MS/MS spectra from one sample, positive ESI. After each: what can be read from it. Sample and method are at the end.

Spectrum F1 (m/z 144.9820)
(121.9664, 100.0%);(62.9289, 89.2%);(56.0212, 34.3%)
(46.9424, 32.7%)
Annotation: Reads as inorganic or metal-containing ion. Retention 1099 s. Collision energy 50.

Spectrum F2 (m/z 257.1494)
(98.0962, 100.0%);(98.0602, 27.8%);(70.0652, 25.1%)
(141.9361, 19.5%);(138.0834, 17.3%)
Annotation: C12H21N2O4+; most likely C12H20N2O4 as [M+H]+. No structure assigned. Likely class: Carboxylic acids and derivatives. The spectrum may be mixed. Retention 1099 s. Collision energy 50.
Ranked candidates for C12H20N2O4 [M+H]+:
  CCC(C)C(NC(=O)CN1CCCC1=O)C(=O)O, p=0.10
  CC(C)CC(NC(=O)C1CCCN1C=O)C(=O)O (in silico), p=0.06
  CCC(C)C(NC(=O)C1CCCN1C=O)C(=O)O (in silico), p=0.05
  CC(C)CC(NC(=O)CN1CCCC1=O)C(=O)O, p=0.03
  none of these, p=0.76
Peak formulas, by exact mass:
  98.0962 C6H12N+
  98.0602 C5H8NO+
  70.0652 C4H8N+

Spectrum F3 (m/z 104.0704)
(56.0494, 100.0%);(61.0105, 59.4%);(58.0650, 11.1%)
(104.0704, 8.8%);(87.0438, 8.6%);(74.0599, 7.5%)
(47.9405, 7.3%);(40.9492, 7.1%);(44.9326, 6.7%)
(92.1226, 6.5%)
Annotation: C4H10NO2+; most likely C4H9NO2 as [M+H]+. No structure assigned. Retention 1100 s. Collision energy 50.
Ranked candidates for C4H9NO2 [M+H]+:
  (3-aminooxetan-3-yl)methanol, NC1(CO)COC1, p=0.11
  none of these, p=0.89
Peak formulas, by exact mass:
  104.0704 precursor
  87.0438 C4H7O2+
  74.0599 C3H8NO+
  58.0650 C3H8N+
  56.0494 C3H6N+

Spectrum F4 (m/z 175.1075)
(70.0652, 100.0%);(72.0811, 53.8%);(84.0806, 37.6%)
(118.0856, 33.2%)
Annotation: C7H15N2O3+; most likely C7H14N2O3 as [M+H]+. No structure assigned. The spectrum may be mixed. Retention 1100 s. Collision energy 50.
Ranked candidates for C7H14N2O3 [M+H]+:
  Gly-Val, CC(C)C(NC(=O)CN)C(=O)O, p=0.36
  none of these, p=0.64
Peak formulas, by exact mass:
  118.0856 C5H12NO2+
  84.0806 C5H10N+
  72.0811 C4H10N+
  70.0652 C4H8N+

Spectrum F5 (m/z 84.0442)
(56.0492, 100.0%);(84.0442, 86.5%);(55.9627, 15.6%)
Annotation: Ion formula C4H6NO+; adduct and structure open. This scan alone may not settle the call. The spectrum may be mixed. Retention 1100 s. Collision energy 50.
Peak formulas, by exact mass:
  84.0442 precursor
  56.0492 C3H6N+

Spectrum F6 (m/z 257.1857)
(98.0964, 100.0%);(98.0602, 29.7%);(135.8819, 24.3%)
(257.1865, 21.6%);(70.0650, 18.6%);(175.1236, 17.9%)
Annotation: C13H25N2O3+; most likely C13H24N2O3 as [M+H]+. No structure assigned. The spectrum may be mixed. Retention 1100 s. Collision energy 50.
Ranked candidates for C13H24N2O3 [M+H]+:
  CC(C)C(C(=O)O)N(C)C(=O)C1CCCCN1C, p=0.08
  CC(C)CC(NC(=O)C1CCCCN1C)C(=O)O, p=0.05
  CCC(C)C(NC(=O)C1CCCCN1C)C(=O)O, p=0.04
  none of these, p=0.83
Peak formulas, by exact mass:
  257.1865 precursor
  175.1236 C11H15N2+
  98.0964 C6H12N+
  98.0602 C5H8NO+
  70.0650 C4H8N+

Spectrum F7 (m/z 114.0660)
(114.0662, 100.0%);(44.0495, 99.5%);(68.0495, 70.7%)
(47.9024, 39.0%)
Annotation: C4H8N3O+; most likely C4H7N3O as [M+H]+. No structure assigned. The spectrum may be mixed. Retention 1100 s. Collision energy 50.

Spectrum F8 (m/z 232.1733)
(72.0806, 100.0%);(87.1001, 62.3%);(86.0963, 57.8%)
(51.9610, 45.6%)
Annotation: Tentatively ValylIsoleucine, CCC(C)C(NC(=O)C(N)C(C)C)C(=O)O or a related isomer (C11H22N2O3, [M+H]+). Likely class: Carboxylic acids and derivatives. The selected precursor is its M+1 isotope peak. Retention 1101 s. Collision energy 50.

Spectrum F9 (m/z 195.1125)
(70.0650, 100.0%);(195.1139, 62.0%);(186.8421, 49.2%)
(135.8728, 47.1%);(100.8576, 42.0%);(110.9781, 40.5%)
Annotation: Tentative composition C10H15N2O2+. Much of the strong signal is not assigned to this ion. The spectrum may be mixed. Retention 1101 s. Collision energy 50.

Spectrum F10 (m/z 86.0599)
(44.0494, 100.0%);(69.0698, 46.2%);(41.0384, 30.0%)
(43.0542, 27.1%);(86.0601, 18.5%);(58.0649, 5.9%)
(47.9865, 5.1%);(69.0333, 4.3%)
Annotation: C4H8NO+; most likely C4H7NO as [M+H]+. No structure assigned. The spectrum may be mixed. Retention 1101 s. Collision energy 50.
Ranked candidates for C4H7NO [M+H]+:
  pyrrolidin-3-one, O=C1CCNC1, p=0.10
  2-methylazetidin-3-one, CC1NCC1=O, p=0.03
  none of these, p=0.87
Peak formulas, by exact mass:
  86.0601 precursor
  69.0333 C4H5O+
  58.0649 C3H8N+
  44.0494 C2H6N+
  43.0542 C3H7+
  41.0384 C3H5+

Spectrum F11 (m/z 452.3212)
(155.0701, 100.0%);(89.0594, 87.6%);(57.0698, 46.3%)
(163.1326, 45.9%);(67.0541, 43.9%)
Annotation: [M+NH4]+ of C22H42O8; best candidate, uncertain: Bis[2-(2-butoxyethoxy)ethyl] hexandioate, CCCCOCCOCCOC(=O)CCCCC(=O)OCCOCCOCCCC. Retention 1101 s. Collision energy 50.
Ranked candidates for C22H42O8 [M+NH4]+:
  Bis[2-(2-butoxyethoxy)ethyl] hexandioate, CCCCOCCOCCOC(=O)CCCCC(=O)OCCOCCOCCCC, p=0.53
  none of these, p=0.47
Peak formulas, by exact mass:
  163.1326 C8H19O3+
  155.0701 C8H11O3+
  89.0594 C4H9O2+
  67.0541 C5H7+
  57.0698 C4H9+

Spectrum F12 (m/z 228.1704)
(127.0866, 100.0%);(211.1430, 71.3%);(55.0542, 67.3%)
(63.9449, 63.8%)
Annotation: C11H22N3O2+; most likely C11H21N3O2 as [M+H]+. No structure assigned. The spectrum may be mixed. Retention 1102 s. Collision energy 50.
Peak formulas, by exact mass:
  211.1430 C11H19N2O2+
  127.0866 C6H11N2O+
  55.0542 C4H7+

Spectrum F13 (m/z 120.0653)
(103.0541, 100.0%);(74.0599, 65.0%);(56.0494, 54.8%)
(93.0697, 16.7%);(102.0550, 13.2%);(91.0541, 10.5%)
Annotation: Ion formula C4H10NO3+; adduct and structure open. Retention 1102 s. Collision energy 50.
Peak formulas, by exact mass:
  102.0550 C4H8NO2+
  74.0599 C3H8NO+
  56.0494 C3H6N+

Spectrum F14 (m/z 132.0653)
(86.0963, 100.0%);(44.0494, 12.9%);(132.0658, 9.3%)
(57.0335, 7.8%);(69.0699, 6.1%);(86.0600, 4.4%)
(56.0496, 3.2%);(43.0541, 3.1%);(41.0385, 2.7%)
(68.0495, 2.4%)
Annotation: Ion formula C5H10NO3+; adduct and structure open. Much of the strong signal is not assigned to this ion. The spectrum may be mixed. Retention 1102 s. Collision energy 50.

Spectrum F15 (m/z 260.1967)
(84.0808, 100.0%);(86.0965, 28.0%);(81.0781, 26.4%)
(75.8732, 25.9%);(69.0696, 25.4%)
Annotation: C12H26N3O3+; most likely C12H25N3O3 as [M+H]+. No structure assigned. Retention 1103 s. Collision energy 50.
Ranked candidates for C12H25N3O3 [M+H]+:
  H-Lys-Leu-OH, CC(C)CC(NC(=O)C(N)CCCCN)C(=O)O, p=0.10
  leucyllysine, CC(C)CC(N)C(=O)NC(CCCCN)C(=O)O, p=0.04
  none of these, p=0.86
Peak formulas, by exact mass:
  86.0965 C5H12N+
  84.0808 C5H10N+
  69.0696 C5H9+

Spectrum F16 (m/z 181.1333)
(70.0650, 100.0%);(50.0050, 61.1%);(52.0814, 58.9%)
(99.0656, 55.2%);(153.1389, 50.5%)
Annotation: C10H17N2O+; most likely C10H16N2O as [M+H]+. No structure assigned. Much of the strong signal is not assigned to this ion. Retention 1104 s. Collision energy 50.

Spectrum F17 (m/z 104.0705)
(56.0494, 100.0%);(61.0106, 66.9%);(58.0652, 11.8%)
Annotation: C4H10NO2+; most likely C4H9NO2 as [M+H]+. No structure assigned. Retention 1104 s. Collision energy 50.
Ranked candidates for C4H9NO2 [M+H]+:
  (3-aminooxetan-3-yl)methanol, NC1(CO)COC1, p=0.11
  none of these, p=0.89
Peak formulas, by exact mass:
  58.0652 C3H8N+
  56.0494 C3H6N+

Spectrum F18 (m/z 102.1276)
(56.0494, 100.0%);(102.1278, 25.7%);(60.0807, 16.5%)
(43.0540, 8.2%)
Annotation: C6H16N+; most likely C6H15N as [M+H]+. No structure assigned. The spectrum may be mixed. Retention 1104 s. Collision energy 50.

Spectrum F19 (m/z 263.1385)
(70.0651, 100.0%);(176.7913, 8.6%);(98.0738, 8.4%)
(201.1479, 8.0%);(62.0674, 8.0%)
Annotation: Tentative composition C14H19N2O3+. Retention 1105 s. Collision energy 50.
Ranked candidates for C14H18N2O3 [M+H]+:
  Prolylyphenylalanine, O=C(O)C(Cc1ccccc1)NC(=O)C1CCCN1, p=0.15
  none of these, p=0.85
Peak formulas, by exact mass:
  70.0651 C4H8N+

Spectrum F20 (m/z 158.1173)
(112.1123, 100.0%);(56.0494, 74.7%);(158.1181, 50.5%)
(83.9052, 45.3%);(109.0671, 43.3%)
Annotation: C8H16NO2+; most likely C8H15NO2 as [M+H]+. No structure assigned. Retention 1105 s. Collision energy 50.
Peak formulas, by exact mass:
  158.1181 precursor
  112.1123 C7H14N+
  56.0494 C3H6N+

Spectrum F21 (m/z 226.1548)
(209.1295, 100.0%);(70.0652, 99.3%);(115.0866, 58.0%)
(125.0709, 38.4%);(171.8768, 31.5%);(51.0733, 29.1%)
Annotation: Ion formula C11H20N3O2+; adduct and structure open. Retention 1105 s. Collision energy 50.
Peak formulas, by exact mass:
  125.0709 C6H9N2O+
  115.0866 C5H11N2O+
  70.0652 C4H8N+

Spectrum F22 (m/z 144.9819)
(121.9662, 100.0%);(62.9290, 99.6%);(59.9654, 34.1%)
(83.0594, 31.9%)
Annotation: Reads as inorganic or metal-containing ion. Retention 1105 s. Collision energy 50.

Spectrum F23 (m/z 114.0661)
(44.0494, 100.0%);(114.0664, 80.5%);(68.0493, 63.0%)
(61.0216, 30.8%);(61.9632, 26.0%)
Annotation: C4H8N3O+; most likely C4H7N3O as [M+H]+. No structure assigned. The spectrum may be mixed. Retention 1105 s. Collision energy 50.

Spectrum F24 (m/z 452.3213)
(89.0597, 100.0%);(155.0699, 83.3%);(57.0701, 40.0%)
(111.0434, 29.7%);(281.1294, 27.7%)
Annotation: [M+NH4]+ of C22H42O8; best candidate, uncertain: Bis[2-(2-butoxyethoxy)ethyl] hexandioate, CCCCOCCOCCOC(=O)CCCCC(=O)OCCOCCOCCCC. Retention 1106 s. Collision energy 50.
Ranked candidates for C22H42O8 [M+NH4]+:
  Bis[2-(2-butoxyethoxy)ethyl] hexandioate, CCCCOCCOCCOC(=O)CCCCC(=O)OCCOCCOCCCC, p=0.50
  bis[2-[2-(2-methylpropoxy)ethoxy]ethyl] hexanedioate, CC(C)COCCOCCOC(=O)CCCCC(=O)OCCOCCOCC(C)C, p=0.04
  none of these, p=0.46
Peak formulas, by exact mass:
  155.0699 C8H11O3+
  111.0434 C6H7O2+
  89.0597 C4H9O2+
  57.0701 C4H9+

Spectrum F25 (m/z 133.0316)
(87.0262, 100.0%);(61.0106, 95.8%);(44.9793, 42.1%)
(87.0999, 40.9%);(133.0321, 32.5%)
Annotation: C5H9O2S+; most likely C5H8O2S as [M+H]+. No structure assigned. The spectrum may be mixed. Retention 1106 s. Collision energy 50.
Ranked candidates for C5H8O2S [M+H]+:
  3-methylsulfanyloxolan-2-one, CSC1CCOC1=O, p=0.19
  none of these, p=0.81
Peak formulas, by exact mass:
  133.0321 precursor
  87.0262 C4H7S+
  61.0106 C2H5S+
  44.9793 CHS+

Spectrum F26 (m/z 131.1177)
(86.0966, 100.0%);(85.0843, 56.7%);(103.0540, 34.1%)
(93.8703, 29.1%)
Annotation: C6H15N2O+; most likely C6H14N2O as [M+H]+. No structure assigned. Much of the strong signal is not assigned to this ion. Retention 1106 s. Collision energy 50.

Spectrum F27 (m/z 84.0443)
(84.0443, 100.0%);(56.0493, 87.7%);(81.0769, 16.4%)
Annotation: C4H6NO+; most likely C4H5NO as [M+H]+. No structure assigned. This scan alone may not settle the call. The spectrum may be mixed. Retention 1106 s. Collision energy 50.
Peak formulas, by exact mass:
  84.0443 precursor
  56.0493 C3H6N+

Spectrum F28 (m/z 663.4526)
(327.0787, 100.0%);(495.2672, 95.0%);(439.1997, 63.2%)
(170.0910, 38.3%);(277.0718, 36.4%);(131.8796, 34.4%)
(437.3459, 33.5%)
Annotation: Ion formula C42H64O4P+; adduct and structure open. This scan alone may not settle the call. Retention 1106 s. Collision energy 50.

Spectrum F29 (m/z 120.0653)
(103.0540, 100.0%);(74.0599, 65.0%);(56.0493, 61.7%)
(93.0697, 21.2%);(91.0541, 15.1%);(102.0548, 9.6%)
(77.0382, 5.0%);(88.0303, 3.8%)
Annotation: Ion formula C4H10NO3+; adduct and structure open. Retention 1107 s. Collision energy 50.

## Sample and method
Acquired on: Thermo Orbitrap Exploris 240
Run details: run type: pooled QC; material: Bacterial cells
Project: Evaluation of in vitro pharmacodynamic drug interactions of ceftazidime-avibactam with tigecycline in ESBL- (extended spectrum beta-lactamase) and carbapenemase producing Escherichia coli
